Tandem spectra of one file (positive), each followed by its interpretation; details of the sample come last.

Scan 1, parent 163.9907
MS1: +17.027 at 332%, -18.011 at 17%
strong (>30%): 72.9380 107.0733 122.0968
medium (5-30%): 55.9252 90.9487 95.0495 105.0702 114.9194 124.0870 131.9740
Formula: undetermined. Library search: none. Observed at 633 s. Collision energy 60.

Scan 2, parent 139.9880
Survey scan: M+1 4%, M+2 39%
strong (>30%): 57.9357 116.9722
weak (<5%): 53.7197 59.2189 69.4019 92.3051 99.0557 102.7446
Likely inorganic or metal-containing ion. Observed at 635 s. Collision energy 60.

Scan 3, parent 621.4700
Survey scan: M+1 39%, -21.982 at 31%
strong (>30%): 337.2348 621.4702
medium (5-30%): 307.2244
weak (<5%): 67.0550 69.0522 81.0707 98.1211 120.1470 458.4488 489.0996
Tentative composition C35H66NaO7+. Observed at 635 s. Collision energy 60.

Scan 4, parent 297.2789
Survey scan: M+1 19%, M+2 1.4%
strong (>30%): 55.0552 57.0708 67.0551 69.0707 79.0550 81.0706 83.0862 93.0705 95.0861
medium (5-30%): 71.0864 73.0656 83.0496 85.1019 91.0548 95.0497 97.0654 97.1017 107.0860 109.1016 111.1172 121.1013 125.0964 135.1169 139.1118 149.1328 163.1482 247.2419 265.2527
A weak lead: FA 18:1 methyl ester, C19H36O2, [M+H]+. Observed at 635 s. Collision energy 60.
Peak formulas, by exact mass: 55.0552 C4H7+; 57.0708 C4H9+; 67.0551 C5H7+; 69.0707 C5H9+; 71.0864 C5H11+; 73.0656 C4H9O+; 79.0550 C6H7+; 81.0706 C6H9+; 83.0496 C5H7O+; 83.0862 C6H11+; 85.1019 C6H13+; 91.0548 C7H7+; 93.0705 C7H9+; 95.0497 C6H7O+; 95.0861 C7H11+; 97.0654 C6H9O+; 97.1017 C7H13+; 107.0860 C8H11+; 109.1016 C8H13+; 111.1172 C8H15+; 121.1013 C9H13+; 125.0964 C8H13O+; 135.1169 C10H15+; 139.1118 C9H15O+; 149.1328 C11H17+; 163.1482 C12H19+

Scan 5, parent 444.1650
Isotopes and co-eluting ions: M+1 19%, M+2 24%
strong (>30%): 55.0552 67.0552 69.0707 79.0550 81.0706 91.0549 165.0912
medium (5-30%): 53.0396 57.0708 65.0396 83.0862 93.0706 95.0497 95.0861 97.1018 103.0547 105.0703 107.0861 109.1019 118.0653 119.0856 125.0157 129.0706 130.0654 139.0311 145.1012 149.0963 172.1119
Fragments with one fitting formula: 130.0654 C9H8N+, 129.0706 C10H9+, 119.0856 C9H11+, 118.0653 C8H8N+, 109.1019 C8H13+, 107.0861 C8H11+, 105.0703 C8H9+, 103.0547 C8H7+, 97.1018 C7H13+, 95.0861 C7H11+, 95.0497 C6H7O+, 93.0706 C7H9+, 91.0549 C7H7+, 83.0862 C6H11+, 81.0706 C6H9+, 79.0550 C6H7+, 69.0707 C5H9+. Possible markers: 91.0549 (benzyl or tropylium). Formula: undetermined. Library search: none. Observed at 637 s. Collision energy 60.

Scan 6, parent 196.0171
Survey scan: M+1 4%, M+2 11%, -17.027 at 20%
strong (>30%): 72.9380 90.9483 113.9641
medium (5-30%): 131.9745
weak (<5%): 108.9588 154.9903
Likely inorganic or metal-containing ion. Observed at 637 s. Collision energy 60.

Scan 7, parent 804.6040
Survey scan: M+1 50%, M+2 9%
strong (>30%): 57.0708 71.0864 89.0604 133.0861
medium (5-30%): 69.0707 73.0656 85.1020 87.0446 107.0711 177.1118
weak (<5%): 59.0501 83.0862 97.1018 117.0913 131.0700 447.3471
Tentatively CCCCCCCCCCCCCCOCCOCCOCCOCCOCCOCCOCCOCCOCCOCCOCCOCCOCCO or a related isomer (C40H82O14, [M+NH4]+). Likely class: Organooxygen compounds. Observed at 641 s. Collision energy 60.
Candidates for C40H82O14 [M+NH4]+, with the chance of each: CCCCCCCCCCCCCCOCCOCCOCCOCCOCCOCCOCCOCCOCCOCCOCCOCCOCCO (0.52); something else (0.48)
Peak formulas, by exact mass: 57.0708 C4H9+; 59.0501 C3H7O+; 69.0707 C5H9+; 71.0864 C5H11+; 73.0656 C4H9O+; 83.0862 C6H11+; 85.1020 C6H13+; 87.0446 C4H7O2+; 89.0604 C4H9O2+; 107.0711 C4H11O3+; 117.0913 C6H13O2+; 133.0861 C6H13O3+

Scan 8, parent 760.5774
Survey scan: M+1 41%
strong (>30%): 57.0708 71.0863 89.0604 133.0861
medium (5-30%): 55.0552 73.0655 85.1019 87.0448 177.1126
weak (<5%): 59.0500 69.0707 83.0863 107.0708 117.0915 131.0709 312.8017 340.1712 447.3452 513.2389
Tentatively CCCCCCCCCCCCCCOCCOCCOCCOCCOCCOCCOCCOCCOCCOCCOCCOCCO or a related isomer (C38H78O13, [M+NH4]+). Likely class: Organooxygen compounds. Observed at 641 s. Collision energy 60.
Candidates for C38H78O13 [M+NH4]+, with the chance of each: CCCCCCCCCCCCCCOCCOCCOCCOCCOCCOCCOCCOCCOCCOCCOCCOCCO (0.52); something else (0.48)
Peak formulas, by exact mass: 55.0552 C4H7+; 57.0708 C4H9+; 69.0707 C5H9+; 71.0863 C5H11+; 73.0655 C4H9O+; 85.1019 C6H13+; 87.0448 C4H7O2+; 89.0604 C4H9O2+; 133.0861 C6H13O3+; 177.1126 C8H17O4+

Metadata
Organism or sample type: Rattus norvegicus
Acquired on: Thermo Q Exactive Orbitrap
Treatment: normal saline (CCl4 model control)
Material: feces
Health: CCl4-induced liver fibrosis
Time: 2 weeks
Sample: chromatography: Reversed phase; ACQUITY UPLC HSS T3 (100 x 2.1mm, 1.8um); concentration: 0.90%
Study: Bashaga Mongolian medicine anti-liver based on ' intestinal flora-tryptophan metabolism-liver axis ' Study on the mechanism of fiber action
